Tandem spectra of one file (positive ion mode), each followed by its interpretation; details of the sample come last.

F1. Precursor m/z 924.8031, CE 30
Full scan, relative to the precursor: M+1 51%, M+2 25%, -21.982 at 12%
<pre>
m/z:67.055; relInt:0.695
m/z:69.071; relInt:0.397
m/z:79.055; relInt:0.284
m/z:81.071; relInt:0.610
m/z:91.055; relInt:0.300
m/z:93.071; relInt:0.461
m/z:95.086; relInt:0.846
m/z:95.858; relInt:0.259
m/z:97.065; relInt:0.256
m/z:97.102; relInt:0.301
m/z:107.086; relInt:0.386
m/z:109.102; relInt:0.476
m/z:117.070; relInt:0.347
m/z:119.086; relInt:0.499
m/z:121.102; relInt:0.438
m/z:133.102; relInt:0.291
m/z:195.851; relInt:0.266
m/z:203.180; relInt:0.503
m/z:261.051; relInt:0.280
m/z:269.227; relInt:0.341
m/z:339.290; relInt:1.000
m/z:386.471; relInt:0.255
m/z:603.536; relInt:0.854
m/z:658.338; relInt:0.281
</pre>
Peaks explained: 603.536 C39H71O4+, 339.290 C21H39O3+, 203.180 C15H23+, 95.086 C7H11+, 81.071 C6H9+, 67.055 C5H7+. Best ion formula, uncertain: C59H106NO6+. Observed at 46.9 min.

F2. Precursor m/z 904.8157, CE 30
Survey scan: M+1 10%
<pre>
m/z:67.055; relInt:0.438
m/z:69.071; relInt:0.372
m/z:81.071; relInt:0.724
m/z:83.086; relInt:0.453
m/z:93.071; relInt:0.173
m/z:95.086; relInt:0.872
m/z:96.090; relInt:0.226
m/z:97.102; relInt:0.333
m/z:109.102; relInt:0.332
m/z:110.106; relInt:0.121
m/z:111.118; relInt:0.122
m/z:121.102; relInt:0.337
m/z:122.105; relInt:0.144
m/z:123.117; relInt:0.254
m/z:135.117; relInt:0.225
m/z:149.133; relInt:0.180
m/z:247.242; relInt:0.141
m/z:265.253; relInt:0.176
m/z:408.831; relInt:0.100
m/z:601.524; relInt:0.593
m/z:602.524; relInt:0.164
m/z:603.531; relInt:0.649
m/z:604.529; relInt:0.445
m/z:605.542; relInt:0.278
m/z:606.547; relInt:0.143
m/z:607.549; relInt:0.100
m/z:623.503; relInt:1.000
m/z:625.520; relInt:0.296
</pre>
No confident match or formula. Observed at 47.2 min.

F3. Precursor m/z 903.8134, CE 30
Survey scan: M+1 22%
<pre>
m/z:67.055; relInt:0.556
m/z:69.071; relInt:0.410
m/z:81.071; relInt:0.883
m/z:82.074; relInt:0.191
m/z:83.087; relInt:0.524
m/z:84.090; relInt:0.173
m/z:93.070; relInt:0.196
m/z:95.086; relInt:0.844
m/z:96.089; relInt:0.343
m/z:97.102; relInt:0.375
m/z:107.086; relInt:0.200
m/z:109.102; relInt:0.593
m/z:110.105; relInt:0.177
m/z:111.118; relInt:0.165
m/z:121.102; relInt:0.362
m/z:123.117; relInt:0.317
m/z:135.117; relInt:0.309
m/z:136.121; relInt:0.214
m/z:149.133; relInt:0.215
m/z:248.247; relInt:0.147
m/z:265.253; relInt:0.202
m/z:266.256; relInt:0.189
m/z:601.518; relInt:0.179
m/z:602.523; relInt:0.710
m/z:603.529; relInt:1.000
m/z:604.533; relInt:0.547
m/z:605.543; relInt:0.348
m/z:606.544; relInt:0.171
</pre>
Best ion formula, uncertain: C56H107N2O6+. This ion alone may not settle the call. Observed at 47.1 min.

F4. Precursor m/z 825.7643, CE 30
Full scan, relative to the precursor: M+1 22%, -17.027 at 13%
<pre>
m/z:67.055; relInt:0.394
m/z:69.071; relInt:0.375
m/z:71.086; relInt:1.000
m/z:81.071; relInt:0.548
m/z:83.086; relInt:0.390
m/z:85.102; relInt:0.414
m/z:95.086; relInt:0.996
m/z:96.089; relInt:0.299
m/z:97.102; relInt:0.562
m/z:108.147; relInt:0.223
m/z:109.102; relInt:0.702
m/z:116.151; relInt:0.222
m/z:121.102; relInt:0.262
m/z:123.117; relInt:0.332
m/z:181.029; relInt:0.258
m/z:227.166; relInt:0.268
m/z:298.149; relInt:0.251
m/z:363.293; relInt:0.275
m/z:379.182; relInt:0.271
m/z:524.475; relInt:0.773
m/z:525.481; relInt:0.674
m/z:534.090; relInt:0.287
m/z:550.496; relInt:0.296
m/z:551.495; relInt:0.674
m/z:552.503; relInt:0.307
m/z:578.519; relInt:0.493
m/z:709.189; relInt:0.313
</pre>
No annotation. Observed at 46.9 min.

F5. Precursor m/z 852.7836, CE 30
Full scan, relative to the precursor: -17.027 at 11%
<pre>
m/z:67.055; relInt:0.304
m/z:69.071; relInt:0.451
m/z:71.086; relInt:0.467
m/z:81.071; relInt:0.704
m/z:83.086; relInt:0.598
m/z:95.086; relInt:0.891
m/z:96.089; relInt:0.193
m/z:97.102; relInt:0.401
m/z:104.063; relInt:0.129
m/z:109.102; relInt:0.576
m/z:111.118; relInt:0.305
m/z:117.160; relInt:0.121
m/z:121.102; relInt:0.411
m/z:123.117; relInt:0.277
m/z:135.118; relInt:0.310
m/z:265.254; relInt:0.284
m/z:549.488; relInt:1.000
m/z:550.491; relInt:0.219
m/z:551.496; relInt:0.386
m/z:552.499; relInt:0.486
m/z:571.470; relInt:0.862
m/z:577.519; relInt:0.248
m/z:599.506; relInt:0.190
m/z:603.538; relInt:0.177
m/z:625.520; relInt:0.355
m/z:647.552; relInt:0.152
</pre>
Unassigned. Observed at 47.0 min.

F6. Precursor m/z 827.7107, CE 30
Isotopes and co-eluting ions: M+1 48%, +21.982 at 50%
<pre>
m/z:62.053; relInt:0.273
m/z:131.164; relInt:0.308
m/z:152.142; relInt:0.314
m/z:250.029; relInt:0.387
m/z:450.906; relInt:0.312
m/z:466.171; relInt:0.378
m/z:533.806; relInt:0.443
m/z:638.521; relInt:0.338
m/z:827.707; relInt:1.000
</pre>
The ion is C51H96NaO6+. This ion alone may not settle the call. Much of the strong signal is not assigned to this ion. Observed at 47.0 min.

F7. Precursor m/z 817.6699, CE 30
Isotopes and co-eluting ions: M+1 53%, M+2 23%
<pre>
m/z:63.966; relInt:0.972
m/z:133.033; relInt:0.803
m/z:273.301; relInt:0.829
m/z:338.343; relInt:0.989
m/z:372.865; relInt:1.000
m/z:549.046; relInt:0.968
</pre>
The ion is C49H94KO6+. This ion alone may not settle the call. Much of the strong signal is not assigned to this ion. Observed at 46.9 min.

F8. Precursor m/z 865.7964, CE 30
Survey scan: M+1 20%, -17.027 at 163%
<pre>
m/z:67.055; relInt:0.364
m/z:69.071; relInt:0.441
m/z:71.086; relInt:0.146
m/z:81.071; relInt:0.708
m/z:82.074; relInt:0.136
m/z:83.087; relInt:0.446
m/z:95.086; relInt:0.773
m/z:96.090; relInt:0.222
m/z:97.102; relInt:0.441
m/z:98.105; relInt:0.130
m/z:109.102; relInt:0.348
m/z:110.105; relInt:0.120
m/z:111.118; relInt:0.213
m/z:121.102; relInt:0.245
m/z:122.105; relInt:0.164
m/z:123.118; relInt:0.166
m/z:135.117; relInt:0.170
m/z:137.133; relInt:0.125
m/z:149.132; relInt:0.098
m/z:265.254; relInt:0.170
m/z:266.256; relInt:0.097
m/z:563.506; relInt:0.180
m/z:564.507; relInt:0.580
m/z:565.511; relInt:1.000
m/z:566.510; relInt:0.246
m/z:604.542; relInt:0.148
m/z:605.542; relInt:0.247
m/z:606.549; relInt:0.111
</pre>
The ion is C53H105N2O6+. This ion alone may not settle the call. Observed at 47.3 min.

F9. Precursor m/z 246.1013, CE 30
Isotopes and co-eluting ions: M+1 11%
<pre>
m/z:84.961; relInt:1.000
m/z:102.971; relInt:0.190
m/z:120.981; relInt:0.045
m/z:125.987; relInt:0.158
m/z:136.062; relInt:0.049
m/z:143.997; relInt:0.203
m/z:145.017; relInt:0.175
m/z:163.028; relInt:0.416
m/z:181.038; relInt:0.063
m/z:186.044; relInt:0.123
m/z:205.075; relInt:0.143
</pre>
Probably not a sample metabolite as such: calcium adduct ion, CaC9H20NO4+. Observed at 47.4 min.

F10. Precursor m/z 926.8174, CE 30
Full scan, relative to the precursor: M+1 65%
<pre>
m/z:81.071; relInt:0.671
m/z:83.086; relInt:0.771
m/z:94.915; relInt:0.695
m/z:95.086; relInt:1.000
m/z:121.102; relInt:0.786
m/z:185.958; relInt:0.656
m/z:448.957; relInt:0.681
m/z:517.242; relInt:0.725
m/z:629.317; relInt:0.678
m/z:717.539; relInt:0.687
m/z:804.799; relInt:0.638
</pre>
Assigned ions: 121.102 C9H13+, 95.086 C7H11+. The ion is C59H108NO6+. Much of the strong signal is not assigned to this ion. Observed at 47.2 min.

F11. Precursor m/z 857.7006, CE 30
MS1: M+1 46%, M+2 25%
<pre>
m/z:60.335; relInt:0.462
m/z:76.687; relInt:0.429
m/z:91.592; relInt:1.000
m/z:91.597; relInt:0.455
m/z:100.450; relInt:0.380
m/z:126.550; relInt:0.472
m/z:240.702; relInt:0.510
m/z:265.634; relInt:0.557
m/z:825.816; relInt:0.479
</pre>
Best ion formula, uncertain: C52H98KO6+. This ion alone may not settle the call. Much of the strong signal is not assigned to this ion. Observed at 47.4 min.

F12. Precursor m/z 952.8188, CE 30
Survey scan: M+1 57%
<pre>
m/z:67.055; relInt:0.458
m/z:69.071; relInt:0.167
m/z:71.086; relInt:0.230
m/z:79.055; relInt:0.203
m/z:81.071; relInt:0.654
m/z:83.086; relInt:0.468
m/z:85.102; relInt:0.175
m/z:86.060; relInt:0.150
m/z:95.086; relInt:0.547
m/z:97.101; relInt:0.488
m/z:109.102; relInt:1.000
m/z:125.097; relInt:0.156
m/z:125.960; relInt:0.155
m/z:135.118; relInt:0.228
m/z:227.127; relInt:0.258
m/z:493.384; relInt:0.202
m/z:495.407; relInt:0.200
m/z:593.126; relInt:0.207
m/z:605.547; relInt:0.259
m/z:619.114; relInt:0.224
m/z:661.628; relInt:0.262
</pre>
No confident match or formula. Observed at 46.9 min.

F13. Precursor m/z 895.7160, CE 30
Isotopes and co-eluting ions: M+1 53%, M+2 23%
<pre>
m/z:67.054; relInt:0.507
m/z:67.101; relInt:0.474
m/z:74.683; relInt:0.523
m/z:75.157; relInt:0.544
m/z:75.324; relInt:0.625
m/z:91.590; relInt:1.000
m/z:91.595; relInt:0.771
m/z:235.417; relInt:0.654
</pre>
The ion is C55H100KO6+. This ion alone may not settle the call. Much of the strong signal is not assigned to this ion. Observed at 47.3 min.

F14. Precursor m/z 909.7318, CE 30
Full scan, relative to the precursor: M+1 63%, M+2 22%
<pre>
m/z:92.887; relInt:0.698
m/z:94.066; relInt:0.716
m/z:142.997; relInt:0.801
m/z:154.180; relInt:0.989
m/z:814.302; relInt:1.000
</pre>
The ion is C56H102KO6+. This ion alone may not settle the call. Much of the strong signal is not assigned to this ion. Observed at 47.6 min.

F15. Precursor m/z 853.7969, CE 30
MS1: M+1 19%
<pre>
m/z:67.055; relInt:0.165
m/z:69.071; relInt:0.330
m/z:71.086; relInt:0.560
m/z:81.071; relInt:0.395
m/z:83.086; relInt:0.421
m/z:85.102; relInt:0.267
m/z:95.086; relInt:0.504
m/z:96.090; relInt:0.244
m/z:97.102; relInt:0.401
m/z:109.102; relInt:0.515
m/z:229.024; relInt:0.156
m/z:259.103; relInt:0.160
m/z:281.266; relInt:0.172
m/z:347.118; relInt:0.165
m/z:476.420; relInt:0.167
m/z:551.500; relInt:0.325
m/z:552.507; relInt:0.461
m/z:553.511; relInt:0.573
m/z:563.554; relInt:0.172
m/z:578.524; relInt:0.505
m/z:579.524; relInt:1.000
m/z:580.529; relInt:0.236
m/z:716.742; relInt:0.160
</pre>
Unassigned. Observed at 47.8 min.

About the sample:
Source given for the study: Reticulitermes speratus
Instrument: Q Exactive
Run details: sex: female; tissue: Secondary queen midgut content; organism: Reticulitermes speratus; isolate: SQMC_MT552
